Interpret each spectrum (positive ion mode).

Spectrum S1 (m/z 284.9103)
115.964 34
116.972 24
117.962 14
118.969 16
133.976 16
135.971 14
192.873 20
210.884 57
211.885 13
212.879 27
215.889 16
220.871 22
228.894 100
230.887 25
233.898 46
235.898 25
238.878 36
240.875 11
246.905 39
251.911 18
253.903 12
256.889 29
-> Likely inorganic or metal-containing ion. Estimated probability 0.80. RT 610 s.

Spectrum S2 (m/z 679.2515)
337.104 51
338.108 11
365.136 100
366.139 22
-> Candidate ion formulas, none certain: C40H39O10+, score 0.13. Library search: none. RT 522 s.

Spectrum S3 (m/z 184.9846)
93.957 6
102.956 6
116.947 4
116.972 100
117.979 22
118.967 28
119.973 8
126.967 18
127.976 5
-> Likely inorganic or metal-containing ion. Estimated probability 0.80. RT 689 s.

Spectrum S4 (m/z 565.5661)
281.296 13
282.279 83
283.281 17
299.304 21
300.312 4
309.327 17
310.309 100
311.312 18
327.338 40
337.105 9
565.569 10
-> [M+H]+ of C36H72N2O2; probably N-[2-(hexadecanoylamino)ethyl]octadecanamide, CCCCCCCCCCCCCCCCCC(=O)NCCNC(=O)CCCCCCCCCCCCCCC or a near isomer. Likely class: Fatty Acyls. Estimated probability 0.73. RT 557 s.
Possible structures for C36H72N2O2 [M+H]+ (probability): 73% N-[2-(hexadecanoylamino)ethyl]octadecanamide, CCCCCCCCCCCCCCCCCC(=O)NCCNC(=O)CCCCCCCCCCCCCCC | 27% something else
Assigned peaks: 281.296: C18H37N2+ | 282.279: C18H36NO+ | 299.304: C18H39N2O+ | 309.327: C20H41N2+ | 310.309: C20H40NO+ | 327.338: C20H43N2O+ | 565.569: precursor

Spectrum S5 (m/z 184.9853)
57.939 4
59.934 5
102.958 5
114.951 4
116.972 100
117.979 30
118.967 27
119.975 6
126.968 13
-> Likely inorganic or metal-containing ion. Estimated probability 0.80. RT 623 s.

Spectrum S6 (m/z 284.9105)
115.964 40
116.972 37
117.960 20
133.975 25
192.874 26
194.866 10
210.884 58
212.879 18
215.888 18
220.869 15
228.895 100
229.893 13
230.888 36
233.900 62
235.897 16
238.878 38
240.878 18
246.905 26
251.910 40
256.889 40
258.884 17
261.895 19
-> Likely inorganic or metal-containing ion. Estimated probability 0.80. RT 703 s.

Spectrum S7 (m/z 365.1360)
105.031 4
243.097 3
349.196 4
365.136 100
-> Composition C20H22NaO5+; not identified further. A better scan would help confirm this. Estimated probability 0.91. RT 678 s.
Assigned peaks: 105.031: C5H6NaO+ | 243.097: C13H16NaO3+ | 365.136: precursor

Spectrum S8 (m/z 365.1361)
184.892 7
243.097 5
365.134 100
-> Ion formula probably C20H22NaO5+. A better scan would help confirm this. RT 551 s.

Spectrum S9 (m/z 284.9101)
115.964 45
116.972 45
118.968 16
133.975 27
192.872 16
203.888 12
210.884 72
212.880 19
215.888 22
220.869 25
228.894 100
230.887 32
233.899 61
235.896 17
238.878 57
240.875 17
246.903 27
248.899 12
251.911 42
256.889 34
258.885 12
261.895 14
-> Likely inorganic or metal-containing ion. Estimated probability 0.80. RT 672 s.

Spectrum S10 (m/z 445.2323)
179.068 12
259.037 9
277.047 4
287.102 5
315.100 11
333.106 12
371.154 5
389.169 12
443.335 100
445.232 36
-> Ion formula probably C20H39NaO7P+. RT 706 s.

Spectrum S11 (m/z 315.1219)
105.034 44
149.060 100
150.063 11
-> Likely Diethylene glycol dibenzoate, O=C(OCCOCCOC(=O)c1ccccc1)c1ccccc1 (C18H18O5, [M+H]+). A better scan would help confirm this. Estimated probability 0.83. RT 523 s.
Possible structures for C18H18O5 [M+H]+ (probability): 83% Diethylene glycol dibenzoate, O=C(OCCOCCOC(=O)c1ccccc1)c1ccccc1 | 17% something else
Assigned peaks: 105.034: C7H5O+ benzoyl | 149.060: C9H9O2+ (*CCOC(=O)c1ccccc1)

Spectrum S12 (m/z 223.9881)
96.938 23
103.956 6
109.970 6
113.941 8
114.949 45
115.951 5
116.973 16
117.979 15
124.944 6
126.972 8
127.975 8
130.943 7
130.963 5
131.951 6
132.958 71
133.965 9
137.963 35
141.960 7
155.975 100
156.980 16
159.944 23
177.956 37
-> Likely inorganic or metal-containing ion. Estimated probability 0.80. RT 728 s.

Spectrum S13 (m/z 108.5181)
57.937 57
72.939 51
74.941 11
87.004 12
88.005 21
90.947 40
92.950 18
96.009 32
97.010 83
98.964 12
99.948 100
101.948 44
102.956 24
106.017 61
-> Likely inorganic or metal-containing ion. A better scan would help confirm this. Estimated probability 0.78. RT 735 s.

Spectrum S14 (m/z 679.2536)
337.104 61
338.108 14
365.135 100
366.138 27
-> Candidate ion formulas, none certain: C40H39O10+, score 0.16. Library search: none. RT 490 s.

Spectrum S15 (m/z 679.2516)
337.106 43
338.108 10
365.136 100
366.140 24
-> Candidate ion formulas, none certain: C40H39O10+, score 0.22. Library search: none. RT 650 s.

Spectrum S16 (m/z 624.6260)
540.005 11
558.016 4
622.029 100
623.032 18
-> Ion formula probably C40H82NO3+. A better scan would help confirm this. Some main peaks are unassigned, so the spectrum may be mixed. RT 605 s.

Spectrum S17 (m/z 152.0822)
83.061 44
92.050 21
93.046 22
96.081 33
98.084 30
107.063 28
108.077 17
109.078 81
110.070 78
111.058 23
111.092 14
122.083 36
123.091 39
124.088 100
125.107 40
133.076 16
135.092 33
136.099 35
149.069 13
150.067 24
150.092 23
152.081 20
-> Ion C7H10N3O+, likely [M+H]+ of C7H9N3O; structure open. Estimated probability 0.88. RT 729 s.
Possible structures for C7H11N3O2 [M+H-H2O]+ (probability): 17% 1-Methyl-L-histidine, Cn1cnc(CC(N)C(=O)O)c1 | 83% something else
Assigned peaks: 83.061: C4H7N2+ | 92.050: C6H6N+ | 93.046: C5H5N2+ | 96.081: C6H10N+ | 109.078: C6H9N2+ | 110.070: C5H8N3+ | 124.088: C6H10N3+ | 152.081: precursor

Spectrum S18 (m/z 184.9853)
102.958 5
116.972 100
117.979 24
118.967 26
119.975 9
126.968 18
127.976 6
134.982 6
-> Likely inorganic or metal-containing ion. Estimated probability 0.80. RT 657 s.

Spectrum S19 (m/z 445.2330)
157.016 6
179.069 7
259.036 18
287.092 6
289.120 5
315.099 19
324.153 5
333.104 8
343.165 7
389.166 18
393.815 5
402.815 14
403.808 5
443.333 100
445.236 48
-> Ion formula probably C20H39NaO7P+. RT 676 s.

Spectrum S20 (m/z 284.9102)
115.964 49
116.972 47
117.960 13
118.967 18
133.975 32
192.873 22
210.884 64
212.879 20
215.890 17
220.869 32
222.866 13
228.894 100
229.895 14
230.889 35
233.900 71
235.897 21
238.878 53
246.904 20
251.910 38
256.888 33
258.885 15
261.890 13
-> Likely inorganic or metal-containing ion. Estimated probability 0.80. RT 643 s.

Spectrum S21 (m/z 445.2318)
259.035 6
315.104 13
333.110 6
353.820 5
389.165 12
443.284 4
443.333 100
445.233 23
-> Composition C20H39NaO7P+; not identified further. Another ion of the same compound would help confirm this. Some main peaks are unassigned, so the spectrum may be mixed. RT 640 s.

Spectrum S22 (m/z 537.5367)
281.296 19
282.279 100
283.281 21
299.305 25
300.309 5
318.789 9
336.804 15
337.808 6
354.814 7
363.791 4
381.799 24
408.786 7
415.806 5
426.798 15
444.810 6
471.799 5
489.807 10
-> Tentatively N-[2-(hexadecanoylamino)ethyl]hexadecanamide, CCCCCCCCCCCCCCCC(=O)NCCNC(=O)CCCCCCCCCCCCCCC or a related isomer (C34H68N2O2, [M+H]+). Likely class: Fatty Acyls. Estimated probability 0.65. RT 679 s.
Possible structures for C34H68N2O2 [M+H]+ (probability): 65% N-[2-(hexadecanoylamino)ethyl]hexadecanamide, CCCCCCCCCCCCCCCC(=O)NCCNC(=O)CCCCCCCCCCCCCCC | 35% something else
Assigned peaks: 281.296: C18H37N2+ | 282.279: C18H36NO+ | 299.305: C18H39N2O+

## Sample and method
Species: Homo sapiens
Acquired on: maXis
Preparation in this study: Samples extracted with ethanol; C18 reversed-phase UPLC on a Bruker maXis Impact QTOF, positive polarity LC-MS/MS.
Material: feces
Clinical group: healthy late preterm infant
Method: C18 RP-UPLC maXis Impact positive mode
